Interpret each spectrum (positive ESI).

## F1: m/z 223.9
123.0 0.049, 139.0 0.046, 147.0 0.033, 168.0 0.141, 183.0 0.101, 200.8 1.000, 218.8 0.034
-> Likely inorganic or metal-containing ion. Observed at 0.1 min.

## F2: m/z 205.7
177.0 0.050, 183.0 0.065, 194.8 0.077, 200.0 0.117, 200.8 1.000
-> Likely inorganic or metal-containing ion. Observed at 1.5 min.

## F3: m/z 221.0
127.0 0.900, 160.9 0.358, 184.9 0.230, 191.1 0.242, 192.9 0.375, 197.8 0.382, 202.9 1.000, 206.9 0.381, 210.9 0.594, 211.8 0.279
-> Likely inorganic or metal-containing ion. Observed at 1.6 min.

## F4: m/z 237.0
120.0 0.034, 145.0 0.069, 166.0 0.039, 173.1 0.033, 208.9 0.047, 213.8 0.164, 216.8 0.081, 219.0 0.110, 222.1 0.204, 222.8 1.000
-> Likely inorganic or metal-containing ion. Observed at 1.7 min.

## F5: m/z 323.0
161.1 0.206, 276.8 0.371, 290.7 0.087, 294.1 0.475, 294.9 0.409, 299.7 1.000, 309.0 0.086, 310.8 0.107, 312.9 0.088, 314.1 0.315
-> Likely inorganic or metal-containing ion. Observed at 1.7 min.

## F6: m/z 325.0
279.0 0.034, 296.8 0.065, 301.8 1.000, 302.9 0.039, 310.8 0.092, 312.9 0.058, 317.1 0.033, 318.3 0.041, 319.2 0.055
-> Likely inorganic or metal-containing ion. Observed at 1.8 min.

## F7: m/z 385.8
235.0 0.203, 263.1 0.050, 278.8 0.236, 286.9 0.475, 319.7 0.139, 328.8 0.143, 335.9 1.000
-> Likely inorganic or metal-containing ion. Observed at 17.6 min.

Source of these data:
Species: Okeania plumata
Acquired on: LTQ Advantage Max spectrometer
Method: LTQ Advantage Max
Material: cyanobacteria
Title: Cyanobacteria, Okeania plumata
